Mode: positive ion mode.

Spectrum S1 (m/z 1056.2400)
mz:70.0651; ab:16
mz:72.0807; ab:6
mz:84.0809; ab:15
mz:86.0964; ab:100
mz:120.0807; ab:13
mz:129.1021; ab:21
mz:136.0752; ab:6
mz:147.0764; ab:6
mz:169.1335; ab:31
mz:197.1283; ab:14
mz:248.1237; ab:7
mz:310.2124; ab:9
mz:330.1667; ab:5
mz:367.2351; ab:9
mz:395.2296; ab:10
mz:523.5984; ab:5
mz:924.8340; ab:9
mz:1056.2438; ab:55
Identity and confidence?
By mass alone: 169.1335 C9H17N2O+, 147.0764 C5H11N2O3+, 129.1021 C6H13N2O+, 120.0807 C8H10N+, 86.0964 C5H12N+, 84.0809 C5H10N+, 72.0807 C4H10N+, 70.0651 C4H8N+.

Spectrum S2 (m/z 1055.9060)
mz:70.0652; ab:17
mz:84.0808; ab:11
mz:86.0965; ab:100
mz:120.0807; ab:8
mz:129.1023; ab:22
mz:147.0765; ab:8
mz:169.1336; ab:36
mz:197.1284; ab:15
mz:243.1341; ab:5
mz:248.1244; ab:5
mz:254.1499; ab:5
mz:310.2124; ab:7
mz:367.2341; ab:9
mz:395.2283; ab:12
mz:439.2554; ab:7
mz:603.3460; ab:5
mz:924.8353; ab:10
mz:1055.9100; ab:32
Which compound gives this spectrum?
By mass alone: 169.1336 C9H17N2O+, 147.0765 C5H11N2O3+, 129.1023 C6H13N2O+, 120.0807 C8H10N+, 86.0965 C5H12N+, 84.0808 C5H10N+, 70.0652 C4H8N+.

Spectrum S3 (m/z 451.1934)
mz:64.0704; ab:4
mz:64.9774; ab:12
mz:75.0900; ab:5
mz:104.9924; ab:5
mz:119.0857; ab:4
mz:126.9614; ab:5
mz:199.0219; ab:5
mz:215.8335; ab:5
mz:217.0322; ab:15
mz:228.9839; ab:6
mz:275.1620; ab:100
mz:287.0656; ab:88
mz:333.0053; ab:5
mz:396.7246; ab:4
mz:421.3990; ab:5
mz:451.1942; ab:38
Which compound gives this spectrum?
Tentative composition C21H32NaO9+.
Peaks:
  199.0219 C6H8NaO6+
  217.0322 C6H10NaO7+
  275.1620 C15H24NaO3+
  451.1942 precursor

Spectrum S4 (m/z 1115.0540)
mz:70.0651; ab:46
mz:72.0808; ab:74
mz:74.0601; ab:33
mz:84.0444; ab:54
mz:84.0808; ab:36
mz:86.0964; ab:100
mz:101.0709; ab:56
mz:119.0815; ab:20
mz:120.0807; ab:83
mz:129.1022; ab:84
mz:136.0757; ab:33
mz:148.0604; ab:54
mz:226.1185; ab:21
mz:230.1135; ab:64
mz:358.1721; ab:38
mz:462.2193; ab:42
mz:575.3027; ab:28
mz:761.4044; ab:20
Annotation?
By mass alone: 148.0604 C5H10NO4+, 136.0757 C8H10NO+, 129.1022 C6H13N2O+, 120.0807 C8H10N+, 119.0815 C4H11N2O2+, 101.0709 C4H9N2O+, 86.0964 C5H12N+, 84.0808 C5H10N+, 84.0444 C4H6NO+, 74.0601 C3H8NO+, 72.0808 C4H10N+, 70.0651 C4H8N+.

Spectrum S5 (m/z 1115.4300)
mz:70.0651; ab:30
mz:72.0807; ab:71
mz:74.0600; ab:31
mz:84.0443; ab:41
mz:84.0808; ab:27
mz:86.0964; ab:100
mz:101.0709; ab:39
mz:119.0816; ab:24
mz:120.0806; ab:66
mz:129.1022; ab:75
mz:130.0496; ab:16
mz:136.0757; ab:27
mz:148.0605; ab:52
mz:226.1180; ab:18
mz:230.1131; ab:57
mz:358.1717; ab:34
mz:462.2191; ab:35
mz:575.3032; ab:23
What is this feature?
By mass alone: 148.0605 C5H10NO4+, 136.0757 C8H10NO+, 130.0496 C5H8NO3+, 129.1022 C6H13N2O+, 120.0806 C8H10N+, 119.0816 C4H11N2O2+, 101.0709 C4H9N2O+, 86.0964 C5H12N+, 84.0808 C5H10N+, 84.0443 C4H6NO+, 74.0600 C3H8NO+, 72.0807 C4H10N+, 70.0651 C4H8N+.

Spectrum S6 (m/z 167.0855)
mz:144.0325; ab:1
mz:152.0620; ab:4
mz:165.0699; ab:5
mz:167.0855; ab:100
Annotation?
Ion formula C13H11+; adduct and structure open.

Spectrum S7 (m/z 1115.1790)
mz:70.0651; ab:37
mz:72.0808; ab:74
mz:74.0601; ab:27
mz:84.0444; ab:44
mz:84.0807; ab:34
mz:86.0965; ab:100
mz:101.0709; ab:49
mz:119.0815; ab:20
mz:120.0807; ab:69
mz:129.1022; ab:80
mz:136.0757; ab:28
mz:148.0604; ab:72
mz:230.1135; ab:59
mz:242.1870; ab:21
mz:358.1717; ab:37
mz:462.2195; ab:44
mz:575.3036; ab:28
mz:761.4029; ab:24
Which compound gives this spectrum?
By mass alone: 148.0604 C5H10NO4+, 136.0757 C8H10NO+, 129.1022 C6H13N2O+, 120.0807 C8H10N+, 119.0815 C4H11N2O2+, 101.0709 C4H9N2O+, 86.0965 C5H12N+, 84.0807 C5H10N+, 84.0444 C4H6NO+, 74.0601 C3H8NO+, 72.0808 C4H10N+, 70.0651 C4H8N+.

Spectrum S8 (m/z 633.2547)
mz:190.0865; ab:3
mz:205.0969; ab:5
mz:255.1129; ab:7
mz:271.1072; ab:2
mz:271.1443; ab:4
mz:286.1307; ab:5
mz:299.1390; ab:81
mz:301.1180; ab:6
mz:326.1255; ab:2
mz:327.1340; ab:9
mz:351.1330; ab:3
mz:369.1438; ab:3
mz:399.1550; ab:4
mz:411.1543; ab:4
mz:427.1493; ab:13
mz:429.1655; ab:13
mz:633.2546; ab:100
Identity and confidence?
Tentative composition C33H37N4O9+.
Peaks:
  205.0969 C11H13N2O2+
  255.1129 C15H15N2O2+
  271.1443 C16H19N2O2+
  299.1390 C17H19N2O3+
  301.1180 C16H17N2O4+
  327.1340 C18H19N2O4+
  399.1550 C21H23N2O6+
  411.1543 C22H23N2O6+
  427.1493 C22H23N2O7+
  429.1655 C22H25N2O7+
  633.2546 precursor

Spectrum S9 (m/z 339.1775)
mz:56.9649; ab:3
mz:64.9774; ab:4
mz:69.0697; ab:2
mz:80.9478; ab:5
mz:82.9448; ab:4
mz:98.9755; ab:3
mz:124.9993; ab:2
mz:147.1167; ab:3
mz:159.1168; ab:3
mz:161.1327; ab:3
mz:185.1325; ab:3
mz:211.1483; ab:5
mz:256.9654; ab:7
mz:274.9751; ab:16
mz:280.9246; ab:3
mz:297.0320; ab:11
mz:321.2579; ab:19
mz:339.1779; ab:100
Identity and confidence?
By mass alone: 161.1327 C12H17+, 159.1168 C12H15+, 147.1167 C11H15+, 69.0697 C5H9+.

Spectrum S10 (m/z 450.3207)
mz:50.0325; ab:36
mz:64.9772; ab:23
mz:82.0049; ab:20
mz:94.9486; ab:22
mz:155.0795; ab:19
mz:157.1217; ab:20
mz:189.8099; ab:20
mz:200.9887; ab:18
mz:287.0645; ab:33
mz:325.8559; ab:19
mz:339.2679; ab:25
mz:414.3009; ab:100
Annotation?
Tentatively glycodeoxycholic acid, CC(CCC(=O)NCC(=O)O)C1CCC2C3CCC4CC(O)CCC4(C)C3CC(O)C12C or a related isomer (C26H43NO5, [M+H]+).

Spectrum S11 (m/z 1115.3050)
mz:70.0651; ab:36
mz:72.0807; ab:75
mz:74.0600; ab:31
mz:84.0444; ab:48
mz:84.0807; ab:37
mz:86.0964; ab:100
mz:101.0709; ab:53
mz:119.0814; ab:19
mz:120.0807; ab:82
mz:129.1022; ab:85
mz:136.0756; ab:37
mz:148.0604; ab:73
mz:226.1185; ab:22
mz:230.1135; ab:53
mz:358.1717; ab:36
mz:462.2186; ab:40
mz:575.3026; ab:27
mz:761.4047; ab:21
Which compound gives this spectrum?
By mass alone: 148.0604 C5H10NO4+, 136.0756 C8H10NO+, 129.1022 C6H13N2O+, 120.0807 C8H10N+, 119.0814 C4H11N2O2+, 101.0709 C4H9N2O+, 86.0964 C5H12N+, 84.0807 C5H10N+, 84.0444 C4H6NO+, 74.0600 C3H8NO+, 72.0807 C4H10N+, 70.0651 C4H8N+.

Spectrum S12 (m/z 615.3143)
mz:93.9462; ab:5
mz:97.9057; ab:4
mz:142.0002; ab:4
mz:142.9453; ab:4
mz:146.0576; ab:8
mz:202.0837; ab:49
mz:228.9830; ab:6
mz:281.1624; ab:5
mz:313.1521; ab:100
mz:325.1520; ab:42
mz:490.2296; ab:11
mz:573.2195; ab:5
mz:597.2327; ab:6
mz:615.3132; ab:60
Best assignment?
[M+Na]+ of C33H44N4O6, probably Urobilinogen, CCC1=C(C)C(Cc2[nH]c(Cc3[nH]c(CC4NC(=O)C(C)=C4CC)c(C)c3CCC(=O)O)c(CCC(=O)O)c2C)NC1=O. Class: Tetrapyrroles and derivatives.
Peaks:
  146.0576 C7H9NNaO+
  202.0837 C10H13NNaO2+
  281.1624 C16H22N2NaO+
  313.1521 C16H22N2NaO3+
  325.1520 C17H22N2NaO3+
  615.3132 precursor
Structure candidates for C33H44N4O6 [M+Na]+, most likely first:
  Urobilinogen, CCC1=C(C)C(Cc2[nH]c(Cc3[nH]c(CC4NC(=O)C(C)=C4CC)c(C)c3CCC(=O)O)c(CCC(=O)O)c2C)NC1=O, p=73%
  CCC1=C(C)C(Cc2[nH]c(Cc3[nH]c(CC4NC(=O)C(CC)=C4C)c(C)c3CCC(=O)O)c(CCC(=O)O)c2C)NC1=O, p=8%
  other, p=19%

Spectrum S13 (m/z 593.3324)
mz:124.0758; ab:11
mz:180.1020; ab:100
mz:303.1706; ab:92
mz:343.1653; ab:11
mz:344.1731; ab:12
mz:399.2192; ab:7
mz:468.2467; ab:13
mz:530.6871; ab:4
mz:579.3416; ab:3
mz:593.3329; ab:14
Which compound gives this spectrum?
[M+H]+ of C33H44N4O6; best candidate, uncertain: Urobilinogen, CCC1=C(C)C(Cc2[nH]c(Cc3[nH]c(CC4NC(=O)C(C)=C4CC)c(C)c3CCC(=O)O)c(CCC(=O)O)c2C)NC1=O. Class: Tetrapyrroles and derivatives.
Peaks:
  124.0758 C7H10NO+
  180.1020 C10H14NO2+
  303.1706 C17H23N2O3+
  343.1653 C19H23N2O4+
  344.1731 C19H24N2O4+•
  399.2192 C25H27N4O+
  593.3329 precursor
Structure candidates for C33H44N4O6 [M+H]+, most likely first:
  Urobilinogen, CCC1=C(C)C(Cc2[nH]c(Cc3[nH]c(CC4NC(=O)C(C)=C4CC)c(C)c3CCC(=O)O)c(CCC(=O)O)c2C)NC1=O, p=69%
  CCC1=C(C)C(Cc2[nH]c(Cc3[nH]c(CC4NC(=O)C(CC)=C4C)c(C)c3CCC(=O)O)c(CCC(=O)O)c2C)NC1=O, p=6%
  other, p=25%

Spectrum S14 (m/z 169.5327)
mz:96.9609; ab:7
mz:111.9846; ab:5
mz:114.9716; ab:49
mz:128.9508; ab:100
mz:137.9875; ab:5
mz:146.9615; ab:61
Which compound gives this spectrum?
Reads as inorganic or metal-containing ion.

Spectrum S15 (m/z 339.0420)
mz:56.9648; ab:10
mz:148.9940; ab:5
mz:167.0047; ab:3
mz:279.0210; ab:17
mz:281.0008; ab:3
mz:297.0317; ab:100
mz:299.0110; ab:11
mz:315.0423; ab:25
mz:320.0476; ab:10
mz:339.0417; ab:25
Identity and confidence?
Losses from the precursor: C2H2O to 297.0317, C2H4O2 to 279.0210.

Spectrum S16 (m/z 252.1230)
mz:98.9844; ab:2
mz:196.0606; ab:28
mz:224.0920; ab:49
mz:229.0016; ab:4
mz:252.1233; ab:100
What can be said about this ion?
[M+H]+ of C13H17NO4, probably CCOC(=O)c1cc(C(=O)OCC)c(C)nc1C.
Peaks:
  196.0606 C9H10NO4+ loss of C4H8
  224.0920 C11H14NO4+ loss of C2H4
  252.1233 precursor
Structure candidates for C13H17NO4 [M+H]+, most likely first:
  CCOC(=O)c1cc(C(=O)OCC)c(C)nc1C, p=72%
  other, p=28%

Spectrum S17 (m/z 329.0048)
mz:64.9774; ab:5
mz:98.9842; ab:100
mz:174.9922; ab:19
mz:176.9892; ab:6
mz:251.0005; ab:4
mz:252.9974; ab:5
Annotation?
Reads as inorganic or metal-containing ion.

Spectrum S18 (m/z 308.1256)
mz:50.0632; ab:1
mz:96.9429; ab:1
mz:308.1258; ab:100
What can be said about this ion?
Ion formula C17H19NNaO3+; adduct and structure open. This ion alone may not settle the call.

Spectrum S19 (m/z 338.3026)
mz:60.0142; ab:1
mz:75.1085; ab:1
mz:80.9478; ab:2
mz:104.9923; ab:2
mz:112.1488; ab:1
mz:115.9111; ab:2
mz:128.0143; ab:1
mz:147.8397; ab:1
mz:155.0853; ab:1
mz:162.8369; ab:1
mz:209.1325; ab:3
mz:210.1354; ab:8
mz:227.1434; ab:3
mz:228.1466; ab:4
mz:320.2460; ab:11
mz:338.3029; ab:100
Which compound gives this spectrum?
Ion formula C19H41NNaO2+; adduct and structure open. This ion alone may not settle the call.

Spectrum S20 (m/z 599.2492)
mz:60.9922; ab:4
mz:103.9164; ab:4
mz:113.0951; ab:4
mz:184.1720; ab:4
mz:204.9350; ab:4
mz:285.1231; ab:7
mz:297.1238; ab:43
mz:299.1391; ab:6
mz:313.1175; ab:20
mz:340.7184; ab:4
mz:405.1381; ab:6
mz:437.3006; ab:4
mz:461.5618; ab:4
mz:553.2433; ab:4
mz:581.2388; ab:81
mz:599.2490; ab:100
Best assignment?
Ion C33H35N4O7+, likely [M+H]+ of C33H34N4O7; structure open.
Peaks:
  60.9922 CHO3+
  285.1231 C16H17N2O3+
  297.1238 C17H17N2O3+
  299.1391 C17H19N2O3+
  313.1175 C17H17N2O4+
  405.1381 C30H17N2+
  553.2433 C32H33N4O5+ loss of CH2O2
  581.2388 C33H33N4O6+ loss of H2O
  599.2490 precursor

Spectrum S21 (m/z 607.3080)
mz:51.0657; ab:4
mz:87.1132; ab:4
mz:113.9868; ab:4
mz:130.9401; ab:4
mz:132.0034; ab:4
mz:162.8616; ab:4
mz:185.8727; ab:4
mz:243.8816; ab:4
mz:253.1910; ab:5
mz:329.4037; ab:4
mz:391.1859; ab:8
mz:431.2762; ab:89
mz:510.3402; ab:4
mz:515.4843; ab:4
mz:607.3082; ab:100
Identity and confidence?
Tentative composition C30H48NaO11+.
Peaks:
  431.2762 C24H40NaO5+
  607.3082 precursor
Structure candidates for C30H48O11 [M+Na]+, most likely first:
  Cholic acid glucuronide, CC(CCC(=O)O)C1CCC2C3C(O)CC4CC(OC5OC(C(=O)O)C(O)C(O)C5O)CCC4(C)C3CC(O)C12C, p=6%
  choloyl-24-O-(beta-glucuronate), CC(CCC(=O)OC1OC(C(=O)O)C(O)C(O)C1O)C1CCC2C3C(O)CC4CC(O)CCC4(C)C3CC(O)C12C, p=4%
  other, p=90%

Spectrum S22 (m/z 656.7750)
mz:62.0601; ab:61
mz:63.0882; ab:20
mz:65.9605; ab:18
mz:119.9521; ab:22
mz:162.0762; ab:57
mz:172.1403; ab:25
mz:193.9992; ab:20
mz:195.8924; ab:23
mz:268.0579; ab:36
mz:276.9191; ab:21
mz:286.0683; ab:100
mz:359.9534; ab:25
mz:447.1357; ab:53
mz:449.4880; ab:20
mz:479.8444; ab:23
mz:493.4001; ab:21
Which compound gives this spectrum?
By mass alone: 162.0762 C6H12NO4+, 62.0601 C2H8NO+.

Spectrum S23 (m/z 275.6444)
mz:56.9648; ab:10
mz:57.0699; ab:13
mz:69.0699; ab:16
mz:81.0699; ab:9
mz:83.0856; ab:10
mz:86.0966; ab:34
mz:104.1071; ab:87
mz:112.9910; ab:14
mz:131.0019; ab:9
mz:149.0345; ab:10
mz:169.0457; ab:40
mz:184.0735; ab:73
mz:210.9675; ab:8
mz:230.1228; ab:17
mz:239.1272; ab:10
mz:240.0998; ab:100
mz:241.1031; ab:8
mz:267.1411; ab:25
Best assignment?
By mass alone: 69.0699 C5H9+, 57.0699 C4H9+.

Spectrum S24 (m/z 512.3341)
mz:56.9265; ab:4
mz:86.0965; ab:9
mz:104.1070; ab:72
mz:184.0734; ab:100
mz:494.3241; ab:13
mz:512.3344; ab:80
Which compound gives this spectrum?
A weak lead: LPC 16:0;O, C24H50NO8P, [M+H]+.
Peaks:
  86.0965 C5H12N+
  104.1070 C5H14NO+
  184.0734 C5H15NO4P+
  494.3241 C24H49NO7P+ loss of H2O
  512.3344 precursor

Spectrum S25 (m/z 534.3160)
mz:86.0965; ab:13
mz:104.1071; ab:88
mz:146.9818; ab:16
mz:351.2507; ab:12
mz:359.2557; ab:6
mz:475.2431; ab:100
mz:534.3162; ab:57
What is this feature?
A weak lead: LPC 16:0;O, C24H50NO8P, [M+Na]+.
Peaks:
  86.0965 C5H12N+
  104.1071 C5H14NO+
  146.9818 C2H5NaO4P+
  351.2507 C19H36NaO4+
  475.2431 C21H41NaO8P+ loss of C3H9N
  534.3162 precursor
